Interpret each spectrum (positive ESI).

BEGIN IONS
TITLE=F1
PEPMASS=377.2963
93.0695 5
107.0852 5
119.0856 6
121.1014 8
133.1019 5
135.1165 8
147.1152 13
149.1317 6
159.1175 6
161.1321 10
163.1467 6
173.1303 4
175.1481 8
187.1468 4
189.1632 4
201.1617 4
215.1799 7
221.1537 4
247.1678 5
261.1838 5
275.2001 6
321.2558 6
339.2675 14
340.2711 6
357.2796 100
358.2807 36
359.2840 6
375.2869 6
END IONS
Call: Best ion formula, uncertain: C24H39O3+. What was isolated is the M+2 isotope of that ion. tR 458 s.

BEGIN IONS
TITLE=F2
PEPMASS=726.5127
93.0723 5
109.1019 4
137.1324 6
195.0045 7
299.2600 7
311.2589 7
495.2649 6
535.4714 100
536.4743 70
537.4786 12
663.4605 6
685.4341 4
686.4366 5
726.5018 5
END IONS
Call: Best ion formula, uncertain: C40H73NO8P+. A better scan would help confirm this. tR 765 s.
Peak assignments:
- 109.1019 = C8H13+
- 137.1324 = C10H17+
- 195.0045 = C5H8O6P+
- 311.2589 = C19H35O3+
- 535.4714 = C34H63O4+
- 726.5018 = C40H73NO8P+ (precursor)

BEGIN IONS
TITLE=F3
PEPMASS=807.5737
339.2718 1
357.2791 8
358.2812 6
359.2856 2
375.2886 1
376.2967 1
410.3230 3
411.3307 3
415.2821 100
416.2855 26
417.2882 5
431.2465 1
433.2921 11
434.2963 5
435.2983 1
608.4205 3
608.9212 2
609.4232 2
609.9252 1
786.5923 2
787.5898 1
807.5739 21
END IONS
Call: Ion formula C48H80NaO8+; adduct and structure open. A better scan would help confirm this. tR 456 s.
Peak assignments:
- 357.2791 = C24H37O2+
- 807.5739 = C48H80NaO8+ (precursor)

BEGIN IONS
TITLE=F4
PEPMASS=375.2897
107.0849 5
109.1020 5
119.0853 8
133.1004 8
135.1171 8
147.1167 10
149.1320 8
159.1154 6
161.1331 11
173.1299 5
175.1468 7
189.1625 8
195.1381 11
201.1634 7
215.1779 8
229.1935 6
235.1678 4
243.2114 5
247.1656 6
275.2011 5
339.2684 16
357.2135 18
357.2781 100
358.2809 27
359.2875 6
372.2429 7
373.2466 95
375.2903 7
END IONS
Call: Ion formula C24H39O3+; adduct and structure open. tR 463 s.

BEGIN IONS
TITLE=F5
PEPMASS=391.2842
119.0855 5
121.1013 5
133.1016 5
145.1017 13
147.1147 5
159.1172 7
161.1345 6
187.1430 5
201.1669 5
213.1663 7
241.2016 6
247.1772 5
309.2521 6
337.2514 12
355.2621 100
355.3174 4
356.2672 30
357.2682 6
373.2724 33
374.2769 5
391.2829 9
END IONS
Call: Likely cholic acid, CC(CCC(=O)O)C1CCC2C3C(O)CC4CC(O)CCC4(C)C3CC(O)C12C or a close isomer (C24H40O5, [M+H-H2O]+). Likely class: Steroids and steroid derivatives. tR 399 s.
Peak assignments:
- 119.0855 = C9H11+
- 121.1013 = C9H13+
- 133.1016 = C10H13+
- 145.1017 = C11H13+
- 159.1172 = C12H15+
- 337.2514 = C24H33O+ (3 H2O lost)
- 355.2621 = C24H35O2+ (2 H2O lost)
- 373.2724 = C24H37O3+ (H2O lost)
- 391.2829 = C24H39O4+ (precursor)
Possible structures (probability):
- cholic acid, CC(CCC(=O)O)C1CCC2C3C(O)CC4CC(O)CCC4(C)C3CC(O)C12C as [M+H-H2O]+, p=0.36
- CC(CCC(=O)O)C1CCC2C3CCC4CC(O)CCC4(C)C34OC4CC12C as [M+H]+, p=0.04
- 3beta-Hydroxy-11-oxo-5beta-cholan-24-oic Acid, CC(CCC(=O)O)C1CCC2C3CCC4CC(O)CCC4(C)C3C(=O)CC12C as [M+H]+, p=0.04
- CC(CCC(=O)O)C1CCC2C3C(O)CC4CC(O)CCC4(C)C3C(O)CC12C as [M+H-H2O]+, p=0.04
- 3alpha,12alpha,15alpha-Trihydroxy-5beta-cholan-24-oic Acid, CC(CCC(=O)O)C1CC(O)C2C3CCC4CC(O)CCC4(C)C3CC(O)C12C as [M+H-H2O]+, p=0.04
- other, p=0.48

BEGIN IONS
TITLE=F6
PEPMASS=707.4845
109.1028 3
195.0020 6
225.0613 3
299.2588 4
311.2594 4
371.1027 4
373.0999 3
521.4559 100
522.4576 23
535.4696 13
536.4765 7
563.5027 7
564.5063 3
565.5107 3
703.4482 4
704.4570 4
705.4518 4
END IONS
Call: Best ion formula, uncertain: C37H72O10P+. tR 727 s.
Peak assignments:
- 521.4559 = C33H61O4+
- 535.4696 = C34H63O4+
- 563.5027 = C36H67O4+

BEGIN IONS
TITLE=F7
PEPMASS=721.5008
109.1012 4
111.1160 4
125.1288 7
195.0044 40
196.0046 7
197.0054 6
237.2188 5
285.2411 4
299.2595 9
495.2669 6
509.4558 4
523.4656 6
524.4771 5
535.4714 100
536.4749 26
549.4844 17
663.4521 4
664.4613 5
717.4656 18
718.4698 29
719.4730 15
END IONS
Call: Ion C38H74O10P+, likely [M+H]+ of C38H73O10P; structure open. tR 762 s.
Peak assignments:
- 109.1012 = C8H13+
- 111.1160 = C8H15+
- 195.0044 = C5H8O6P+
- 285.2411 = C17H33O3+
- 299.2595 = C18H35O3+
- 509.4558 = C32H61O4+
- 535.4714 = C34H63O4+
- 549.4844 = C35H65O4+

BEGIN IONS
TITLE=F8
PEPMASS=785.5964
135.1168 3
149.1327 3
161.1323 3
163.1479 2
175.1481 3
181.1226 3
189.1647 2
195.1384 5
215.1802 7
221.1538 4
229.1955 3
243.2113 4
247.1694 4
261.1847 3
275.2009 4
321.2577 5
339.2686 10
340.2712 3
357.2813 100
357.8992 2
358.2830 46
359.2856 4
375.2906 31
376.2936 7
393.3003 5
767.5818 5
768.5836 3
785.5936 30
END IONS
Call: Ion formula C48H81O8+; adduct and structure open. tR 456 s.

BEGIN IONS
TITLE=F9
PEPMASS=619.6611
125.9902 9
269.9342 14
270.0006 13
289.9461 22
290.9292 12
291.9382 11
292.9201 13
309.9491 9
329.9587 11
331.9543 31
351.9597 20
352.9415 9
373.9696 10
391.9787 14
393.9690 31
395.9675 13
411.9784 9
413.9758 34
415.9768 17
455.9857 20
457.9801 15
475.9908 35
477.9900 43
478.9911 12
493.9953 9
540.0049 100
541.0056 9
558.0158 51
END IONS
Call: Reads as inorganic or metal-containing ion. tR 124 s.

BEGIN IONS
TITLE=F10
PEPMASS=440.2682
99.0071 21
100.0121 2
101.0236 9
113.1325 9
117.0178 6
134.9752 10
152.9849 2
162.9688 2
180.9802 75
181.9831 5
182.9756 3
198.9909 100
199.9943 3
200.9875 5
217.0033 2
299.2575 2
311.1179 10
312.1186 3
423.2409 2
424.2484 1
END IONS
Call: Tentatively Docusate, CCCCC(CC)COC(=O)CC(C(=O)OCC(CC)CCCC)S(=O)(=O)O (C20H38O7S, [M+NH4]+). tR 490 s.
Peak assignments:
- 99.0071 = C4H3O3+
- 101.0236 = C4H5O3+
- 113.1325 = C8H17+
- 117.0178 = C4H5O4+
- 134.9752 = C3H3O4S+
- 180.9802 = C4H5O6S+
- 198.9909 = C4H7O7S+
- 311.1179 = C12H23O7S+
Possible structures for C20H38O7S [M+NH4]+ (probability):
- Docusate, CCCCC(CC)COC(=O)CC(C(=O)OCC(CC)CCCC)S(=O)(=O)O, p=0.64
- 1,4-di(octan-3-yloxy)-1,4-dioxobutane-2-sulfonic acid, CCCCCC(CC)OC(=O)CC(C(=O)OC(CC)CCCCC)S(=O)(=O)O, p=0.04
- 1,4-dioctoxy-1,4-dioxobutane-2-sulfonic acid, CCCCCCCCOC(=O)CC(C(=O)OCCCCCCCC)S(=O)(=O)O, p=0.03
- other, p=0.29

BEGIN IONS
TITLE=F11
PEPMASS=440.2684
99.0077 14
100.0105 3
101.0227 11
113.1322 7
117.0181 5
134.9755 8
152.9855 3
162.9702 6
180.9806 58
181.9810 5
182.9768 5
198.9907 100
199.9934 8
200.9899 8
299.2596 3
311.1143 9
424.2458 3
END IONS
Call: Tentatively Docusate, CCCCC(CC)COC(=O)CC(C(=O)OCC(CC)CCCC)S(=O)(=O)O (C20H38O7S, [M+NH4]+). Likely class: Fatty Acyls. tR 488 s.
Peak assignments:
- 99.0077 = C4H3O3+
- 101.0227 = C4H5O3+
- 113.1322 = C8H17+
- 117.0181 = C4H5O4+
- 134.9755 = C3H3O4S+
- 162.9702 = C4H3O5S+
- 180.9806 = C4H5O6S+
- 198.9907 = C4H7O7S+
- 311.1143 = C12H23O7S+
Possible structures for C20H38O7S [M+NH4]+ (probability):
- Docusate, CCCCC(CC)COC(=O)CC(C(=O)OCC(CC)CCCC)S(=O)(=O)O, p=0.64
- 1,4-di(octan-3-yloxy)-1,4-dioxobutane-2-sulfonic acid, CCCCCC(CC)OC(=O)CC(C(=O)OC(CC)CCCCC)S(=O)(=O)O, p=0.04
- 1,4-dioctoxy-1,4-dioxobutane-2-sulfonic acid, CCCCCCCCOC(=O)CC(C(=O)OCCCCCCCC)S(=O)(=O)O, p=0.03
- other, p=0.29

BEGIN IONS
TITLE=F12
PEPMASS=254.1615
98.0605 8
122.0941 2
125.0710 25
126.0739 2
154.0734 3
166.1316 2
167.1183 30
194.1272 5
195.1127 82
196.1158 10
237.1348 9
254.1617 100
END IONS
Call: [M+H]+ of C11H19N5O2; a weak lead is Verpacamide A, NC(N)=NCCCC1NC(=O)C2CCCN2C1=O or something close to it. tR 60 s.
Peak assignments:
- 98.0605 = C5H8NO+
- 125.0710 = C6H9N2O+
- 167.1183 = C9H15N2O+ (C2H5N3O lost)
- 195.1127 = C10H15N2O2+ (CH5N3 lost)
- 237.1348 = C11H17N4O2+ (NH3 lost)
- 254.1617 = C11H20N5O2+ (precursor)
Possible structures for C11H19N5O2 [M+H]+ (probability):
- Verpacamide A, NC(N)=NCCCC1NC(=O)C2CCCN2C1=O, p=0.58
- other, p=0.42

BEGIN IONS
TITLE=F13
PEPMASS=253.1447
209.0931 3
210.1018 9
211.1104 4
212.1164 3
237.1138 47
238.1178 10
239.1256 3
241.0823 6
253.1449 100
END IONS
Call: Tentatively Neutral Red Base, Cc1cc2nc3ccc(N(C)C)cc3nc2cc1N (C15H16N4, [M+H]+). tR 301 s.
Peak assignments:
- 210.1018 = C13H12N3+ (C2H5N lost)
- 237.1138 = C14H13N4+ (CH4 lost)
- 253.1449 = C15H17N4+ (precursor)
Possible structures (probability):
- Neutral Red Base, Cc1cc2nc3ccc(N(C)C)cc3nc2cc1N as [M+H]+, p=0.70
- 2-N,2-N,10-trimethylphenazin-10-ium-2,8-diamine, CN(C)c1ccc2nc3ccc(N)cc3[n+](C)c2c1 as [M]+, p=0.08
- other, p=0.22

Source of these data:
Organism or sample type: Stenotrophomonas
Mass spectrometer: maXis
Sample: material: bacterial culture; health: cystic fibrosis lung isolate
Title: MicrobialIsolates CFlungs
